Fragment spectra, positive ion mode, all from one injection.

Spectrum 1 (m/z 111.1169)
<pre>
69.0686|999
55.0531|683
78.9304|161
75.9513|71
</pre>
Composition C8H15+; not identified further. A better scan would help confirm this. Retention time: 16.4 min.

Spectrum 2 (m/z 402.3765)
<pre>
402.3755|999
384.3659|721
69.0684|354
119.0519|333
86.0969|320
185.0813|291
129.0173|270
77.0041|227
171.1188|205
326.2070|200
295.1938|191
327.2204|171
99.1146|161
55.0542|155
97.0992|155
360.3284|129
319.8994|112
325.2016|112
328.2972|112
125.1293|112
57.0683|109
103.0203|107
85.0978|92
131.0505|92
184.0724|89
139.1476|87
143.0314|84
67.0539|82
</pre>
Mass differences fit H2O to 384.3659, C3H6 to 360.3284. Formula: undetermined. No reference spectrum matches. Retention time: 16.5 min.

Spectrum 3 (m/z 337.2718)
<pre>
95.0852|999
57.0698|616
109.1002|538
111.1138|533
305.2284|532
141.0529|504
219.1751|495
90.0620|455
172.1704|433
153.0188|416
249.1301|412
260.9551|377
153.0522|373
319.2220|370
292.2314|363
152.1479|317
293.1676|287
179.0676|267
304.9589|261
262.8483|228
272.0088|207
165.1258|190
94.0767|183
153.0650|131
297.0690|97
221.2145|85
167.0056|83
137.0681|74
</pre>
Formula: undetermined. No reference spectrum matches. Retention time: 16.6 min.

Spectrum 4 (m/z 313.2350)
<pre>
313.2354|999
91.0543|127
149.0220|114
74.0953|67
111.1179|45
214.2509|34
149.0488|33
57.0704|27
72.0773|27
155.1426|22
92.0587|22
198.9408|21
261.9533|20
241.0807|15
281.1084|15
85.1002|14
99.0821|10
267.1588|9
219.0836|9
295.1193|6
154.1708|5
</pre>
Formula: undetermined. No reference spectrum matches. Retention time: 16.5 min.

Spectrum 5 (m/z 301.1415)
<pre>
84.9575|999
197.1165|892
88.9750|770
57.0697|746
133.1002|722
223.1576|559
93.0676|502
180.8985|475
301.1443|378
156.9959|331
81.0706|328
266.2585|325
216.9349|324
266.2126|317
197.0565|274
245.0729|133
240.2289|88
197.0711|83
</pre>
Formula: undetermined. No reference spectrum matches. Retention time: 16.6 min.

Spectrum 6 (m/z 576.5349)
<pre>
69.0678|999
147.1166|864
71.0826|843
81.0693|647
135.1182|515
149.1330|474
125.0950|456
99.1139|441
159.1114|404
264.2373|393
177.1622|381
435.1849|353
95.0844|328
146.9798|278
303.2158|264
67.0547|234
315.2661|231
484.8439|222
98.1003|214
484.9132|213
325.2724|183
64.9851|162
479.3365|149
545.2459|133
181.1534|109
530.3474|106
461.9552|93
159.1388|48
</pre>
Formula: undetermined. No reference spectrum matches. Retention time: 16.6 min.

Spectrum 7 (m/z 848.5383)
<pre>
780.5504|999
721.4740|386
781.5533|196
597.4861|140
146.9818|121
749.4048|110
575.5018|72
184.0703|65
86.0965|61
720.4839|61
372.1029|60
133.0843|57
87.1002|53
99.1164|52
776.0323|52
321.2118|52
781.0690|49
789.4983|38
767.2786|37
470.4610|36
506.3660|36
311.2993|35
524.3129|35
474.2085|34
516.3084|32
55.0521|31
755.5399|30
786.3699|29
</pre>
Formula: undetermined. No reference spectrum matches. Retention time: 16.7 min.

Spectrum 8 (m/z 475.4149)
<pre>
107.0494|999 C7H7O+
149.0597|488 C9H9O2+
163.1115|148 C11H15O+
71.0846|109 C5H11+
85.1008|90 C6H13+
57.0696|74 C4H9+
150.0636|69
347.1766|65
99.1171|64 C7H15+
80.0493|59
363.1669|52
307.1111|43
403.2411|37
81.0706|37
264.0425|36
394.0158|29
270.1953|28
396.8282|25
90.9757|24
167.0694|23
459.3029|22
394.9760|22
121.0648|22
206.0925|21
418.1339|20
</pre>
[M+H]+ of C31H54O3; a weak lead is octadecyl 3-(3-tert-butyl-4-hydroxyphenyl)propanoate, CCCCCCCCCCCCCCCCCCOC(=O)CCc1ccc(O)c(C(C)(C)C)c1 or something close to it. Likely class: Fatty Acyls. Estimated probability 0.52. Retention time: 16.7 min.
Candidates for C31H54O3 [M+H]+, with the chance of each: octadecyl 3-(3-tert-butyl-4-hydroxyphenyl)propanoate, CCCCCCCCCCCCCCCCCCOC(=O)CCc1ccc(O)c(C(C)(C)C)c1 32% | octadecyl 3-(3-butyl-4-hydroxyphenyl)propanoate, CCCCCCCCCCCCCCCCCCOC(=O)CCc1ccc(O)c(CCCC)c1 5% | octadecyl 3-(2-tert-butyl-4-hydroxyphenyl)propanoate, CCCCCCCCCCCCCCCCCCOC(=O)CCc1ccc(O)cc1C(C)(C)C 3% | something else 60%

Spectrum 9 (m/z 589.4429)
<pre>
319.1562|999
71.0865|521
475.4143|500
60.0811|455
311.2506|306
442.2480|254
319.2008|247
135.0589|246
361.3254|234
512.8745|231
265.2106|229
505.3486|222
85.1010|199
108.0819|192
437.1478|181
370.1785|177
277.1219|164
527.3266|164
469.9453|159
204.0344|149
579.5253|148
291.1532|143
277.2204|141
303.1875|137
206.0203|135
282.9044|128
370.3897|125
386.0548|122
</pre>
Formula: undetermined. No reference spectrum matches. Retention time: 16.0 min.

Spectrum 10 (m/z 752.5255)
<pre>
752.5191|999 C40H76NNaO8P+ (precursor)
569.4586|568
146.9823|505 C2H5NaO4P+
693.4474|430 C37H67NaO8P+ (loss of C3H9N)
184.0741|289
478.3283|279
361.2746|225
547.4755|221
611.5400|161 C39H72NaO3+
86.0960|157 C5H12N+
123.1161|110 C9H15+
69.0685|103
62.0578|102
392.2860|100
284.2896|97
55.0176|92 C3H3O+
186.0752|92
304.0184|89
624.9149|85
473.2497|79
294.3195|78
361.0351|77
147.1163|74 C11H15+
694.4572|70
163.1435|68
356.3617|64
623.4950|64
325.1173|64 C14H23NaO5P+
</pre>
Probably PC 32:2, C40H76NO8P, as [M+Na]+. Estimated probability 0.75. Retention time: 16.7 min.

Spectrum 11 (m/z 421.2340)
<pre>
421.2334|999 C18H39NaO7P+ (precursor)
321.1417|324 C12H27NaO6P+
146.9811|270 C2H5NaO4P+
89.0603|139 C4H9O2+
81.0659|52
343.3403|51
203.0438|51 C6H13NaO4P+
74.0419|47
318.0165|47
130.1566|44
85.0969|39
227.0611|38
221.0529|37
217.0273|32
357.1977|32
268.0284|26
390.2183|23
322.1710|20
356.0589|17
305.2351|15
246.9979|14
241.1726|13
389.1959|12
327.0967|10
</pre>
[M+Na]+ of C18H39O7P; best candidate, uncertain: Tri(butoxyethyl)phosphate, CCCCOCCOP(=O)(OCCOCCCC)OCCOCCCC. Likely class: Organic phosphoric acids and derivatives. Estimated probability 0.61. Retention time: 16.1 min.
Candidates for C18H39O7P [M+Na]+, with the chance of each: Tri(butoxyethyl)phosphate, CCCCOCCOP(=O)(OCCOCCCC)OCCOCCCC 72% | something else 28%

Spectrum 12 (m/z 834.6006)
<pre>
184.0728|999 C5H15NO4P+
834.5956|215 C48H85NO8P+ (precursor)
86.0970|103 C5H12N+
775.5126|103
213.1616|54
82.0723|48
146.9788|45
775.5818|44
575.4952|43
185.0793|37
207.9967|37
651.5869|35
618.3040|33
621.4748|29
286.9856|29
104.1054|28
365.4044|27
204.1085|26
737.4990|25
424.2791|25
60.0427|25
788.5359|23
83.0847|22
120.0842|21
</pre>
Likely formula C48H84NO8P ([M+H]+, ion C48H85NO8P+). Likely class: Glycerophospholipids. Estimated probability 0.82. Retention time: 16.5 min.

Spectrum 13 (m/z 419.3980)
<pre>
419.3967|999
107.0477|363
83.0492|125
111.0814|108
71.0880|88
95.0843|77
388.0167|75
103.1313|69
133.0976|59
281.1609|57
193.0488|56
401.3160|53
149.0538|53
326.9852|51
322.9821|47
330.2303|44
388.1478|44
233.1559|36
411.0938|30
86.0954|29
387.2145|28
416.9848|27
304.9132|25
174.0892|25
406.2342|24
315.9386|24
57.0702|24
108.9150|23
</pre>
Composition C25H52N2NaO+; not identified further. Another ion of the same compound would help confirm this. Retention time: 16.6 min.

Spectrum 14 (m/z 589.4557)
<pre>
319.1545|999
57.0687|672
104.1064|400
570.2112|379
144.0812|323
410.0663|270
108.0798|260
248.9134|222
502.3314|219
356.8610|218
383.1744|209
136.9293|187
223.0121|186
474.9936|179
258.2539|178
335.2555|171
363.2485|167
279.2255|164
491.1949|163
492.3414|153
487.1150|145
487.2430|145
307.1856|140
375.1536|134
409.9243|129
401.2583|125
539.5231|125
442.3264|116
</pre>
Formula: undetermined. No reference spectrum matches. Retention time: 16.4 min.

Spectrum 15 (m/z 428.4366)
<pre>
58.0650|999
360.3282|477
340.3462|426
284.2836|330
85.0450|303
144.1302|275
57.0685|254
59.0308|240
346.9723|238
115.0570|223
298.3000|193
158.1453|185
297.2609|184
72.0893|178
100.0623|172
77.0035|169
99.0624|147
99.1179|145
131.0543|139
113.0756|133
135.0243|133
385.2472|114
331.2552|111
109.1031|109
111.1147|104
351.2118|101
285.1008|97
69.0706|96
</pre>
Formula: undetermined. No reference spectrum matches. Retention time: 16.6 min.

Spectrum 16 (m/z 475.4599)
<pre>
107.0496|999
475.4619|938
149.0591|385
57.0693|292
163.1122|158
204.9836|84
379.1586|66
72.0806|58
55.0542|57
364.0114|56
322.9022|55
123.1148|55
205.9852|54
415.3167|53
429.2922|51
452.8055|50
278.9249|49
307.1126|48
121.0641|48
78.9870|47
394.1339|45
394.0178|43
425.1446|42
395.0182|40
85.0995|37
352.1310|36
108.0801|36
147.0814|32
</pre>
Formula: undetermined. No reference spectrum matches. Retention time: 16.1 min.

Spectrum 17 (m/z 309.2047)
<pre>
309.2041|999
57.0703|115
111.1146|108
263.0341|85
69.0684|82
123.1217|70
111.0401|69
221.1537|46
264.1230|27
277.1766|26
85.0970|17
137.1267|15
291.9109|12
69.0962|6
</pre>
[M+Na]+ of C16H30O4, probably 2,2,4-Trimethyl-1,3-pentadienol diisobutyrate, CC(C)C(=O)OCC(C)(C)C(OC(=O)C(C)C)C(C)C. Retention time: 16.4 min.

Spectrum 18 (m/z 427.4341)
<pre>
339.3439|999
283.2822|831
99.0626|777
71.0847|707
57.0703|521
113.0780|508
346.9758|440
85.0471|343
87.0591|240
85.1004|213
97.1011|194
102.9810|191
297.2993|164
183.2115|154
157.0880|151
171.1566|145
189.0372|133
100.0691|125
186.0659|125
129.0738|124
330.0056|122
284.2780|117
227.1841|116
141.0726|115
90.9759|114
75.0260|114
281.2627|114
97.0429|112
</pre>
Formula: undetermined. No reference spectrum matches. Retention time: 16.2 min.

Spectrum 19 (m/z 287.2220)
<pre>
111.1163|999 C8H15+
69.0693|395 C5H9+
95.0854|162 C7H11+
133.0662|119 C9H9O+
223.1524|112
255.0786|98
74.0463|93
241.1471|66
220.1309|65
83.0829|63
167.1015|60
56.8919|43
218.9769|36
171.1438|29
265.8672|24
</pre>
[M+H]+ of C16H30O4, probably 2,2,4-Trimethyl-1,3-pentadienol diisobutyrate, CC(C)C(=O)OCC(C)(C)C(OC(=O)C(C)C)C(C)C. Likely class: Carboxylic acids and derivatives. Another ion of the same compound would help confirm this. Estimated probability 0.78. Retention time: 16.4 min.

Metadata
Acquired on: 6545 Q-TOF LC/MS
Study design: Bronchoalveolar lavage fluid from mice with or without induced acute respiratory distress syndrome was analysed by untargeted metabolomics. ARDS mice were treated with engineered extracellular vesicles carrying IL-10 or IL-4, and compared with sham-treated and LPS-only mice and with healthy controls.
Run type: blank
Study: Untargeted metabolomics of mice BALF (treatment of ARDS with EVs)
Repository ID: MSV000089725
